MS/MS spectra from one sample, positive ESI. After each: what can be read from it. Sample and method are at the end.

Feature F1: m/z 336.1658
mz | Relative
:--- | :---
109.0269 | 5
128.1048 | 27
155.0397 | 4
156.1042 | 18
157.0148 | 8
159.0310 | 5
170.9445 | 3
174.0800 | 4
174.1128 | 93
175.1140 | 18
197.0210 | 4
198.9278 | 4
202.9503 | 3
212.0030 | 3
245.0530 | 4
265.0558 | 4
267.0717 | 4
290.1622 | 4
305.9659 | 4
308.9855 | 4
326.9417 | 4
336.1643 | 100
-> C14H26NO8+; most likely C14H25NO8 as [M+H]+. No structure assigned. A better scan would help confirm this. RT 19 s.
Annotated peaks: 336.1643: C14H26NO8+ (precursor); 174.1128: C8H16NO3+; 109.0269: C6H5O2+

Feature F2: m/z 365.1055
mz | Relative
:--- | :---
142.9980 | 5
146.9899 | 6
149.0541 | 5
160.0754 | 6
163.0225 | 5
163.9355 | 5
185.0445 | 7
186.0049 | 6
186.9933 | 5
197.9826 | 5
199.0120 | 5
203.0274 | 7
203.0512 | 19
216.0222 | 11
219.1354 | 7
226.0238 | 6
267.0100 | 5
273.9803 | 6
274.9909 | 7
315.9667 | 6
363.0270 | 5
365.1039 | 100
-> Ion formula C12H22NaO11+; adduct and structure open. A better scan would help confirm this. RT 21 s.

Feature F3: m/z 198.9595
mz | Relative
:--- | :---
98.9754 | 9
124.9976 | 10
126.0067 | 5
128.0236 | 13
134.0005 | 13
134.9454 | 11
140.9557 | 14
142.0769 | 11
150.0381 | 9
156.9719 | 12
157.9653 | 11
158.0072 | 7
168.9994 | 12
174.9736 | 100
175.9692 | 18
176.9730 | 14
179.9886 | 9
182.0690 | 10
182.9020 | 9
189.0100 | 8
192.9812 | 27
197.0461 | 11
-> Likely inorganic or metal-containing ion. A better scan would help confirm this. RT 33 s.

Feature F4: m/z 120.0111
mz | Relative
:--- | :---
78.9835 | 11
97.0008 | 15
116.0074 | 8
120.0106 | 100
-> Ion formula C3H6NO2S+; adduct and structure open. A better scan would help confirm this. RT 40 s.

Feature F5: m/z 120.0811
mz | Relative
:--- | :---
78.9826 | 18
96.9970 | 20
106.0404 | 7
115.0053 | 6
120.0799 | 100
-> Tentative composition C8H10N+. A better scan would help confirm this. RT 46 s.

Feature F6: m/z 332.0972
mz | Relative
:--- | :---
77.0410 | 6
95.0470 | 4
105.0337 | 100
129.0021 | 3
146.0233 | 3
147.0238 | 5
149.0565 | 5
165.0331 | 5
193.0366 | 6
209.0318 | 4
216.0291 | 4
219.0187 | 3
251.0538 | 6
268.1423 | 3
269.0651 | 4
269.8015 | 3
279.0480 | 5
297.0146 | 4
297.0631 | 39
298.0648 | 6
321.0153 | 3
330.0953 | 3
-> C13H18NO9+; most likely C13H14O9 as [M+NH4]+. No structure assigned. A better scan would help confirm this. RT 70 s.
Annotated peaks: 279.0480: C13H11O7+ loss of 2 H2O + NH3; 269.0651: C12H13O7+ loss of CH5NO2; 251.0538: C12H11O6+ loss of CH7NO3; 105.0337: C7H5O+
Structure candidates for C13H14O9 [M+NH4]+, most likely first: 2-benzoyloxy-3,4,5-trihydroxyhexanedioic acid, O=C(OC(C(=O)O)C(O)C(O)C(O)C(=O)O)c1ccccc1, p=45%; O=C(OC(C(O)C(=O)O)C(O)C(O)C(=O)O)c1ccccc1 (in silico), p=4%; none of these, p=51%

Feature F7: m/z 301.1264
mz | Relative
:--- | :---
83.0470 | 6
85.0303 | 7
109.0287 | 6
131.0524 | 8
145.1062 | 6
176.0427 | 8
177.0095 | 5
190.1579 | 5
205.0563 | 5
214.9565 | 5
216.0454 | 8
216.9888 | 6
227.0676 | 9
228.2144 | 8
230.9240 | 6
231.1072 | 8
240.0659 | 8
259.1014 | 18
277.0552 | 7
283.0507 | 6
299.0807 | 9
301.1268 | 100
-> Tentative composition C14H21O7+. A better scan would help confirm this. RT 72 s.

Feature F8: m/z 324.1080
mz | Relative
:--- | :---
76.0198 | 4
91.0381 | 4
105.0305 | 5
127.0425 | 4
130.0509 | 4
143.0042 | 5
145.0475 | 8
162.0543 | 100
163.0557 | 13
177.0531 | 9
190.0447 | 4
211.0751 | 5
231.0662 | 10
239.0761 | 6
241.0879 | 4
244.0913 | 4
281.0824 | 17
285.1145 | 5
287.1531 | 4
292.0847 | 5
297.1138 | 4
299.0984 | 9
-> C15H18NO7+; most likely C15H17NO7 as [M+H]+. No structure assigned. A better scan would help confirm this. RT 84 s.
Annotated peaks: 231.0662: C13H11O4+ loss of C2H7NO3; 211.0751: C14H11O2+; 177.0531: C10H9O3+; 162.0543: C9H8NO2+; 130.0509: C5H8NO3+; 91.0381: C3H7O3+

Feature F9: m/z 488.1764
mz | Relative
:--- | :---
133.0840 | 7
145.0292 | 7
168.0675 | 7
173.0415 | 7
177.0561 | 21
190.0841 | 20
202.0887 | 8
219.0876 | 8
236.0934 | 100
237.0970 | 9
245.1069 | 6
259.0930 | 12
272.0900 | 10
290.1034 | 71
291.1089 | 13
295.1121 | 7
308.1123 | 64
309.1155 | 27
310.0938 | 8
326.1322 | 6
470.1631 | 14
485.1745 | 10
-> C21H30NO12+; most likely C21H29NO12 as [M+H]+. No structure assigned. RT 84 s.
Annotated peaks: 470.1631: C21H28NO11+ loss of H2O; 310.0938: C14H16NO7+; 308.1123: C15H18NO6+; 290.1034: C15H16NO5+; 236.0934: C12H14NO4+; 219.0876: C9H15O6+; 177.0561: C10H9O3+; 145.0292: C9H5O2+

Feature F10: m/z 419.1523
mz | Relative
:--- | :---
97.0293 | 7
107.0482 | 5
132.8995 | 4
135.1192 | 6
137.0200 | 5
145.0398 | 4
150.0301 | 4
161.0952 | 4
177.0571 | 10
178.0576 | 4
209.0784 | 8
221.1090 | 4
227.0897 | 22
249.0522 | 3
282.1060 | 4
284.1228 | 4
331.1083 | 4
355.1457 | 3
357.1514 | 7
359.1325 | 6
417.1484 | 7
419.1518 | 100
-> Losses from the precursor: C2H4O2 to 359.1325. By mass alone: 97.0293 C5H5O2+. No formula scored well. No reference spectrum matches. RT 87 s.

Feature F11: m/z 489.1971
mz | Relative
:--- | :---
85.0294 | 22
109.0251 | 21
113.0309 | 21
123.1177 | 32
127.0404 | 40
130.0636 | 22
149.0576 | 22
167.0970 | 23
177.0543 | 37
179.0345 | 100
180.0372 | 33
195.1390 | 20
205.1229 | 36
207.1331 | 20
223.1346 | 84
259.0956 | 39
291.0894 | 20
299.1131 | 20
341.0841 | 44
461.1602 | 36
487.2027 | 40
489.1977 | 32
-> By mass alone: 123.1177 C9H15+, 85.0294 C4H5O2+. No formula scored well. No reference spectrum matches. RT 97 s.

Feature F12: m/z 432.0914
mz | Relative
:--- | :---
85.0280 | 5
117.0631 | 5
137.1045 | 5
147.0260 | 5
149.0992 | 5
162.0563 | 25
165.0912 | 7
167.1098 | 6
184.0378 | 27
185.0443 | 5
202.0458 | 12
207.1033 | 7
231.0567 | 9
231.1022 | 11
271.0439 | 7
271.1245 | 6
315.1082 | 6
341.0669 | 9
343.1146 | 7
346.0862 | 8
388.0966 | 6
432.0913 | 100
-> Tentative composition C18H19NNaO10+. Another ion of the same compound would help confirm this. RT 113 s.
Annotated peaks: 432.0913: C18H19NNaO10+ (precursor); 388.0966: C17H19NNaO8+ loss of CO2; 341.0669: C18H13O7+ loss of H6NNaO3; 231.1022: C14H15O3+; 202.0458: C9H9NNaO3+; 185.0443: C8H9O5+; 165.0912: C10H13O2+; 147.0260: C3H8NaO5+; 85.0280: C4H5O2+

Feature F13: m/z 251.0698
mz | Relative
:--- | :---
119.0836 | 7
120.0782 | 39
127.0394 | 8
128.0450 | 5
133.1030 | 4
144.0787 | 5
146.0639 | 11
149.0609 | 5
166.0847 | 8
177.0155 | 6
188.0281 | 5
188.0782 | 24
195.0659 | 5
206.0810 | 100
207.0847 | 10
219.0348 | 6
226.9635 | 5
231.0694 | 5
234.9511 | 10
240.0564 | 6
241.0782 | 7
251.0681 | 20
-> Tentative composition C14H12NaO3+. Another ion of the same compound would help confirm this. Much of the strong signal is not assigned to this ion. RT 118 s.

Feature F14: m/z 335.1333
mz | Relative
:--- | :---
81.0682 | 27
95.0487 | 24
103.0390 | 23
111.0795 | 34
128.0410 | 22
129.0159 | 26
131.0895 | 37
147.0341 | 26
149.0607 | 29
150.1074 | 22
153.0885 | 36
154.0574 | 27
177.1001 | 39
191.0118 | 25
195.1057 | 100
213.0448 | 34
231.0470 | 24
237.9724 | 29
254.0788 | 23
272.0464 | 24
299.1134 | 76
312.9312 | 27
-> Ion formula C14H23O9+; adduct and structure open. Another ion of the same compound would help confirm this. Much of the strong signal is not assigned to this ion. RT 122 s.

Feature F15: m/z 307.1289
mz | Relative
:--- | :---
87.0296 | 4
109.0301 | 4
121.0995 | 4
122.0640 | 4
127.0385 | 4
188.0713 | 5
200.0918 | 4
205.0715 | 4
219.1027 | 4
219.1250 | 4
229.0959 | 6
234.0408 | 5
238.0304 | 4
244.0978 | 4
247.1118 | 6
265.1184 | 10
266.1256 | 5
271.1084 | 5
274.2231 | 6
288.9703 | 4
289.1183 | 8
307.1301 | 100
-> Losses from the precursor: H2O to 289.1183, 2 H2O to 271.1084, C2H2O to 265.1184. No formula scored well. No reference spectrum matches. RT 123 s.

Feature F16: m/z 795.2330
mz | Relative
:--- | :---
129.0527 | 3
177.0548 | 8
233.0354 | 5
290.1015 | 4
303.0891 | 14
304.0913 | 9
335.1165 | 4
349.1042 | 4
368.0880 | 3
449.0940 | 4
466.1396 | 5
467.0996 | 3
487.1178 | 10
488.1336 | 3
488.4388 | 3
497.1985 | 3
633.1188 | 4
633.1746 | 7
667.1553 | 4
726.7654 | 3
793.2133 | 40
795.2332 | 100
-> C34H44NaO20+; most likely C34H44O20 as [M+Na]+. No structure assigned. Another ion of the same compound would help confirm this. RT 132 s.
Annotated peaks: 795.2332: C34H44NaO20+ (precursor); 667.1553: C29H31O18+; 633.1746: C28H34NaO15+; 449.0940: C17H21O14+; 335.1165: C10H23O12+; 303.0891: C9H19O11+; 177.0548: C10H9O3+; 129.0527: C4H10NaO3+

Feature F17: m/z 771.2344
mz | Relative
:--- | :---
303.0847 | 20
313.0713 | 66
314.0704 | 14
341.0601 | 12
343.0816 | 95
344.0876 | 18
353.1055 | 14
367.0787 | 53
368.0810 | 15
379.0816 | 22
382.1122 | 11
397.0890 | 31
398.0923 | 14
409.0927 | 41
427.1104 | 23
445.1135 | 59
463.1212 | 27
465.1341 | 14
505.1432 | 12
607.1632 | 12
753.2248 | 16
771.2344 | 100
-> Tentatively 7-O-[alpha-rhamnosyl-(1->2)-glucosyl]isoscoparin, COc1cc(-c2cc(=O)c3c(O)c(C4OC(CO)C(O)C(O)C4O)c(OC4OC(CO)C(O)C(O)C4OC4OC(C)C(O)C(O)C4O)cc3o2)ccc1O or a related isomer (C34H42O20, [M+H]+). RT 133 s.
Annotated peaks: 771.2344: C34H43O20+ (precursor); 753.2248: C34H41O19+ loss of H2O; 607.1632: C28H31O15+; 505.1432: C17H29O17+; 463.1212: C22H23O11+; 445.1135: C22H21O10+; 427.1104: C15H23O14+; 409.0927: C22H17O8+; 379.0816: C21H15O7+; 367.0787: C20H15O7+; 353.1055: C13H21O11+; 343.0816: C18H15O7+; 313.0713: C17H13O6+; 303.0847: C16H15O6+

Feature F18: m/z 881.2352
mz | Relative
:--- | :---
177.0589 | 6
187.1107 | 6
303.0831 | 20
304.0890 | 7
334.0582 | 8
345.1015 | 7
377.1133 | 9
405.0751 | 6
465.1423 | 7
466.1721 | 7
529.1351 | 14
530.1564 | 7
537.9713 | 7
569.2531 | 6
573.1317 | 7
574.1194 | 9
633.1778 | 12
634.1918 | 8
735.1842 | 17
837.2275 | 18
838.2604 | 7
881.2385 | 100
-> Tentative composition C37H46NaO23+. Another ion of the same compound would help confirm this. RT 149 s.
Annotated peaks: 881.2385: C37H46NaO23+ (precursor); 377.1133: C24H18NaO3+; 345.1015: C11H21O12+; 303.0831: C14H16NaO6+

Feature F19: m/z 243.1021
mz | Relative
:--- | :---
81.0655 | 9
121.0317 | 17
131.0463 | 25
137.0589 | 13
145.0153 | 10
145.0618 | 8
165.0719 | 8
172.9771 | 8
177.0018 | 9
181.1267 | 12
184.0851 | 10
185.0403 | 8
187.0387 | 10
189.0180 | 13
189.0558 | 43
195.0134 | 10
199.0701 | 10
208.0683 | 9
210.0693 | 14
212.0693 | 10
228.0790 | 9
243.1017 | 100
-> Ion formula C15H15O3+; adduct and structure open. RT 151 s.

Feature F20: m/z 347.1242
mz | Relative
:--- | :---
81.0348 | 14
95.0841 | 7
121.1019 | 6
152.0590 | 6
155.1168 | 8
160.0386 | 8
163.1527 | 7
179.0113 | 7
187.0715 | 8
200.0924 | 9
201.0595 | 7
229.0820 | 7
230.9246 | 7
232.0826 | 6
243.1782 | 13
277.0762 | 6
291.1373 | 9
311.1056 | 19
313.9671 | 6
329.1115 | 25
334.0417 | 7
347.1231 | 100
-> Tentative composition C17H19N2O6+. The call may need more than this one scan. RT 152 s.

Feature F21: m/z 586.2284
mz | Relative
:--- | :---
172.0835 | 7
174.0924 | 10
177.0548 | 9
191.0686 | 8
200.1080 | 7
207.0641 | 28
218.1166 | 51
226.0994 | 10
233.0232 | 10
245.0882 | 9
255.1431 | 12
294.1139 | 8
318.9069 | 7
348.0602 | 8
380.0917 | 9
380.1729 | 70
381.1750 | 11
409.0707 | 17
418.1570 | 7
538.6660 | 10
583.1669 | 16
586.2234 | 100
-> Formula candidates: C30H36NO11+ 0.32. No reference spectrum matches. RT 160 s.

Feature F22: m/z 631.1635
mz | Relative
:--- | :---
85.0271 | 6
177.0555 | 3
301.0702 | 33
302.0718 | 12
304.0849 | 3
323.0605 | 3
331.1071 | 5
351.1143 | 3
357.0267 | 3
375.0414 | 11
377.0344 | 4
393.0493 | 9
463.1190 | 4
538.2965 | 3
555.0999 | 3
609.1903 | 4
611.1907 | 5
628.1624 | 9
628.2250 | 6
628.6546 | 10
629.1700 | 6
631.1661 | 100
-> Tentative composition C28H32NaO15+. RT 172 s.
Annotated peaks: 631.1661: C28H32NaO15+ (precursor); 375.0414: C10H15O15+; 351.1143: C10H23O13+; 177.0555: C10H9O3+

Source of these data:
Organism: Citrus sinensis
Instrument: maXis 4G
Preparation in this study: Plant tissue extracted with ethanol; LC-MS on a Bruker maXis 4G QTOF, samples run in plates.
Hlb disease rating: 4.5
Health: Sick
Material: Leaf
Genotype: rootstock: Sour Orange
Strain: Parson Brown
Dataset: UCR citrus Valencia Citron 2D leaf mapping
